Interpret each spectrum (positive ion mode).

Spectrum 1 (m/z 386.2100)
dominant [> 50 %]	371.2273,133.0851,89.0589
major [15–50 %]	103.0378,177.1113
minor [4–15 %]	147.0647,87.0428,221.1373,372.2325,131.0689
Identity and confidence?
Reads as magnesium adduct ion (MgC13H34N2O9+). Estimated probability 0.74. Observed at 2.6 min.

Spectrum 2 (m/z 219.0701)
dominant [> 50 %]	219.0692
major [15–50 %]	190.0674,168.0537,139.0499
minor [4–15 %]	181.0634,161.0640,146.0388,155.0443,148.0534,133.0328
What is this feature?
No confident match or formula. Observed at 2.6 min.

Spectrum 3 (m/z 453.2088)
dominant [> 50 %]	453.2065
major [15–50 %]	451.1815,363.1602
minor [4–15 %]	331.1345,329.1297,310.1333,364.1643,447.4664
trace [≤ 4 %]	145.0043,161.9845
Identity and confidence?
Tentative composition C24H31F2O6+. A better scan would help confirm this. Observed at 2.7 min.

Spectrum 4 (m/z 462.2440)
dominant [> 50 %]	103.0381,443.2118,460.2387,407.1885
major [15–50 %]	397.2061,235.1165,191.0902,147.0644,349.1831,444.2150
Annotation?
Fragments with one fitting formula: 103.0381 C4H7O3+. Observed at 2.7 min.

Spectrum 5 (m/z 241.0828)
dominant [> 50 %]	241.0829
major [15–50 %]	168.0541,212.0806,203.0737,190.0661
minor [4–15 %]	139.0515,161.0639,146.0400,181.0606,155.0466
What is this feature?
Mass differences fit C2H4O2 to 181.0606. Observed at 2.7 min.

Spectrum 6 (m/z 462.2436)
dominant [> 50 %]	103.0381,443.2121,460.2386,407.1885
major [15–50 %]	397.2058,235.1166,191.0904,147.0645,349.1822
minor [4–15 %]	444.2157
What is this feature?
Fragments with one fitting formula: 103.0381 C4H7O3+. Observed at 2.7 min.

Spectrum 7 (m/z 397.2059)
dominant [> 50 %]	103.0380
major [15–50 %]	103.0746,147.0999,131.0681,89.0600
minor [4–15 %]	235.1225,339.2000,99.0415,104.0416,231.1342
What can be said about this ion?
Tentative composition C17H33O10+. Estimated probability 0.60. Observed at 2.8 min.
Annotated peaks: 339.2000 C15H31O8+ loss of C2H2O2 | 103.0746 C5H11O2+ | 103.0380 C4H7O3+ | 89.0600 C4H9O2+
Structure candidates for C17H32O10 [M+H]+, most likely first: 0.20 COC(=O)CCOCCOCCOCCOCCOCCOCCC(=O)O | 0.05 CCOC(=O)CCOCCOCCOCCOCCOCCOCC(=O)O | 0.03 Dextran-70, CCC1OC(COCC2OC(COC)C(O)C(OC)C2O)C(O)C(O)C1O | 0.72 something else

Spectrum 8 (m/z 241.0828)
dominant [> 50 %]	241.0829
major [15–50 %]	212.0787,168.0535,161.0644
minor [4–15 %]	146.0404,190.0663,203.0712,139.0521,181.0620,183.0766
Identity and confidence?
Mass differences fit C2H4O2 to 181.0620. Observed at 2.8 min.

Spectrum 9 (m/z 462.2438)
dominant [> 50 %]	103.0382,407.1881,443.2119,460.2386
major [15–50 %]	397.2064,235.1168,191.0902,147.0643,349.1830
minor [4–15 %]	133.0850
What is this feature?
Fragments with one fitting formula: 103.0382 C4H7O3+. Observed at 2.8 min.

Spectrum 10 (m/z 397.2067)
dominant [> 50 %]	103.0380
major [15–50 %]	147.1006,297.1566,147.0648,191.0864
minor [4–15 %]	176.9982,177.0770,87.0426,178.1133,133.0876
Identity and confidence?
Tentative composition C17H33O10+. A better scan would help confirm this. Estimated probability 0.76. Observed at 2.8 min.
Annotated peaks: 147.1006 C7H15O3+ | 147.0648 C6H11O4+ | 103.0380 C4H7O3+
Structure candidates for C17H32O10 [M+H]+, most likely first: 0.11 COC(=O)CCOCCOCCOCCOCCOCCOCCC(=O)O | 0.03 CCOC(=O)CCOCCOCCOCCOCCOCCOCC(=O)O | 0.86 something else

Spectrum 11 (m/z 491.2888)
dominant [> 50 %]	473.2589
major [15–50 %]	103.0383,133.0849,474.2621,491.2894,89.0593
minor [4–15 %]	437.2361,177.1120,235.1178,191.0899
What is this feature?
Tentative composition C28H44O5P+. The call may need more than this one scan. Observed at 2.8 min.

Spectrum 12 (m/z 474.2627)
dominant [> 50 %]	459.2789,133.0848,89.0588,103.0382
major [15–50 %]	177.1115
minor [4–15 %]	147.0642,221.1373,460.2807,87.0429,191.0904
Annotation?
Fragments with one fitting formula: 103.0382 C4H7O3+, 89.0588 C4H9O2+, 87.0429 C4H7O2+. Often a marker: 89.0588 (polyethylene glycol unit); isomers are possible. Observed at 2.8 min.

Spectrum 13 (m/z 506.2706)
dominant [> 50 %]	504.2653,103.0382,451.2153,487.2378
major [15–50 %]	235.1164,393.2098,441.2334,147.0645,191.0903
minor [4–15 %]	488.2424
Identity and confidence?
Fragments with one fitting formula: 103.0382 C4H7O3+. Observed at 2.8 min.

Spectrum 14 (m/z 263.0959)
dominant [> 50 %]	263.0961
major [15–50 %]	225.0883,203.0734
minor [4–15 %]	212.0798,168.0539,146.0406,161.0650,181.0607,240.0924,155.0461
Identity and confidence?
Mass differences fit C2H4O2 to 203.0734. Observed at 2.8 min.

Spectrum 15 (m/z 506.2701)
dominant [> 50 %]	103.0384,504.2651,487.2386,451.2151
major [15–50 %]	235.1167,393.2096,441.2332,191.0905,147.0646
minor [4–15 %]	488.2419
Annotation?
Fragments with one fitting formula: 103.0384 C4H7O3+. Observed at 2.8 min.

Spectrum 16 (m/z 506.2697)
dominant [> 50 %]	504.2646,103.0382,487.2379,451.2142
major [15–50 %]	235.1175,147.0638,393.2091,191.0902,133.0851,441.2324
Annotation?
Fragments with one fitting formula: 103.0382 C4H7O3+. Observed at 2.9 min.

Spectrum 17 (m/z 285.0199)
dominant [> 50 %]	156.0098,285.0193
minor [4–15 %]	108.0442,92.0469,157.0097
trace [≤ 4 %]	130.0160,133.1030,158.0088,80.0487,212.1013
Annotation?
Likely Sulfachloropyridazine, Nc1ccc(S(=O)(=O)Nc2ccc(Cl)nn2)cc1 (C10H9ClN4O2S, [M+H]+). Estimated probability 0.89. Observed at 2.9 min.
Annotated peaks: 285.0193 C10H10ClN4O2S+ (precursor) | 156.0098 C4H4N4OS+• | 108.0442 C6H6NO+
Structure candidates for C10H9ClN4O2S [M+H]+, most likely first: 0.89 Sulfachloropyridazine, Nc1ccc(S(=O)(=O)Nc2ccc(Cl)nn2)cc1 | 0.04 Sulfaclozine, Nc1ccc(S(=O)(=O)Nc2cncc(Cl)n2)cc1 | 0.07 something else

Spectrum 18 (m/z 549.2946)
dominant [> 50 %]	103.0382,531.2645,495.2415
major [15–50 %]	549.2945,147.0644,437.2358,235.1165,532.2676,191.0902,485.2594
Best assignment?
Fragments with one fitting formula: 103.0382 C4H7O3+. Observed at 2.9 min.

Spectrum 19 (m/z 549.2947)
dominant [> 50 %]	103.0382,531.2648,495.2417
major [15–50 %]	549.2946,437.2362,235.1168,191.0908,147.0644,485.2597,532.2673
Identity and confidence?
Fragments with one fitting formula: 103.0382 C4H7O3+. Observed at 2.9 min.

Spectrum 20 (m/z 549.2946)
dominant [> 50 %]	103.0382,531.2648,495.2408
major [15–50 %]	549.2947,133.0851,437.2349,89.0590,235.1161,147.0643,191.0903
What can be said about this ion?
Fragments with one fitting formula: 103.0382 C4H7O3+, 89.0590 C4H9O2+. Often a marker: 89.0590 (polyethylene glycol unit); isomers are possible. Observed at 3.0 min.

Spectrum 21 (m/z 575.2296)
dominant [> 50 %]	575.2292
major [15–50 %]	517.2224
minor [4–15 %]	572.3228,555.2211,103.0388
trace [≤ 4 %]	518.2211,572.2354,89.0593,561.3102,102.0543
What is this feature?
Mass differences fit HF to 555.2211. Fragments with one fitting formula: 103.0388 C4H7O3+, 102.0543 C4H8NO2+, 89.0593 C4H9O2+. Observed at 3.0 min.

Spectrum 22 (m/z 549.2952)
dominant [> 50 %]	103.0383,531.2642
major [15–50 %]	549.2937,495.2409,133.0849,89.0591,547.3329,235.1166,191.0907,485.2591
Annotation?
Fragments with one fitting formula: 103.0383 C4H7O3+, 89.0591 C4H9O2+. Often a marker: 89.0591 (polyethylene glycol unit); isomers are possible. Observed at 3.0 min.

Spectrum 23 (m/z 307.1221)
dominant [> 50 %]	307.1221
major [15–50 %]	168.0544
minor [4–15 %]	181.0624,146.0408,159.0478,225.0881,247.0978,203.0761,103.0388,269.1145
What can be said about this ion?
Fragments with one fitting formula: 103.0388 C4H7O3+. Observed at 3.0 min.

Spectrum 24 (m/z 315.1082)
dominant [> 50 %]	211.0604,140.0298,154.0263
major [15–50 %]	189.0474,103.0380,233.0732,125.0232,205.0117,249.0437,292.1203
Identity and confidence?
Fragments with one fitting formula: 103.0380 C4H7O3+. Observed at 3.0 min.

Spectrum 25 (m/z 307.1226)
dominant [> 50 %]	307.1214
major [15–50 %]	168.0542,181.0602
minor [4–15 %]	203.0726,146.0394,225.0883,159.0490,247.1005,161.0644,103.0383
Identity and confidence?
Mass differences fit C2H4O2 to 247.1005, C6H10O4 to 161.0644. Fragments with one fitting formula: 103.0383 C4H7O3+. Observed at 3.1 min.

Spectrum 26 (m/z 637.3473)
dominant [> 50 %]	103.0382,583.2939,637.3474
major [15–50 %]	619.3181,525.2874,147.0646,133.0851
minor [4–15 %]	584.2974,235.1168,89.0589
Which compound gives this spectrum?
Fragments with one fitting formula: 103.0382 C4H7O3+, 89.0589 C4H9O2+. Observed at 3.1 min.

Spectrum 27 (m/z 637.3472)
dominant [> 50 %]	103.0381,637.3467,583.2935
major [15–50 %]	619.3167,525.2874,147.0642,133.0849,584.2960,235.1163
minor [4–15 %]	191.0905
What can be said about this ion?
Fragments with one fitting formula: 103.0381 C4H7O3+. Observed at 3.1 min.

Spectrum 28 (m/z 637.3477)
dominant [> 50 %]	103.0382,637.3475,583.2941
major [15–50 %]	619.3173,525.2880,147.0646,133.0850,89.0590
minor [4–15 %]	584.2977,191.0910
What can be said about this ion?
Fragments with one fitting formula: 103.0382 C4H7O3+, 89.0590 C4H9O2+. Often a marker: 89.0590 (polyethylene glycol unit); isomers are possible. Observed at 3.1 min.

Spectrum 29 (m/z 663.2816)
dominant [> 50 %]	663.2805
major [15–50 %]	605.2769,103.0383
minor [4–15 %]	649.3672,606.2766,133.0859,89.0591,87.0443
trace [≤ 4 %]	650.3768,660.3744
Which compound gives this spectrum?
Fragments with one fitting formula: 133.0859 C6H13O3+, 103.0383 C4H7O3+, 89.0591 C4H9O2+, 87.0443 C4H7O2+. Often a marker: 133.0859 (polyethylene glycol unit), 89.0591 (polyethylene glycol unit); isomers are possible. Observed at 3.1 min.

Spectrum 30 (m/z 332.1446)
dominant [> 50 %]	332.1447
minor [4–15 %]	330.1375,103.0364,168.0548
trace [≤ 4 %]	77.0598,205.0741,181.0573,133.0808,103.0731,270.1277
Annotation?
Fragments with one fitting formula: 77.0598 C3H9O2+. Observed at 3.1 min.

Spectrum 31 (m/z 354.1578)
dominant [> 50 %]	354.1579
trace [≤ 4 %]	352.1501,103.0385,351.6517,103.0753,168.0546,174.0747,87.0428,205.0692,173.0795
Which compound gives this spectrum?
Fragments with one fitting formula: 103.0385 C4H7O3+, 87.0428 C4H7O2+. Observed at 3.2 min.

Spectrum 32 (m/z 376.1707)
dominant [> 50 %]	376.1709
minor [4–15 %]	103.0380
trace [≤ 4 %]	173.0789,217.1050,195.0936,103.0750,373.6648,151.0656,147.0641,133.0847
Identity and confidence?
Fragments with one fitting formula: 103.0380 C4H7O3+. Observed at 3.2 min.

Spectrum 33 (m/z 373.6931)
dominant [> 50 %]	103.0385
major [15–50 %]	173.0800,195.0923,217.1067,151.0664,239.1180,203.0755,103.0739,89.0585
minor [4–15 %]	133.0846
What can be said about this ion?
Fragments with one fitting formula: 103.0385 C4H7O3+, 89.0585 C4H9O2+. Often a marker: 89.0585 (polyethylene glycol unit); isomers are possible. Observed at 3.2 min.

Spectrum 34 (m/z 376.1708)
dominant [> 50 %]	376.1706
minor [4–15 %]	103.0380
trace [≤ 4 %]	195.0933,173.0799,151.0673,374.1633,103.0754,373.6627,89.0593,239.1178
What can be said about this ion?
Fragments with one fitting formula: 103.0380 C4H7O3+, 89.0593 C4H9O2+. Observed at 3.2 min.

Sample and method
Source: Homo sapiens
Instrument: maXis
Preparation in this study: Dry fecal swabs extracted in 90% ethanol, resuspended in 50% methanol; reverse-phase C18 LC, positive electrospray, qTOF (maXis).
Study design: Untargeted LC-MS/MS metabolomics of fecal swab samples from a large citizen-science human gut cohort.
Material: feces
Clinical group: healthy
Extract: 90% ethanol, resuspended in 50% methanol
Project: AmericanGut3K dataset
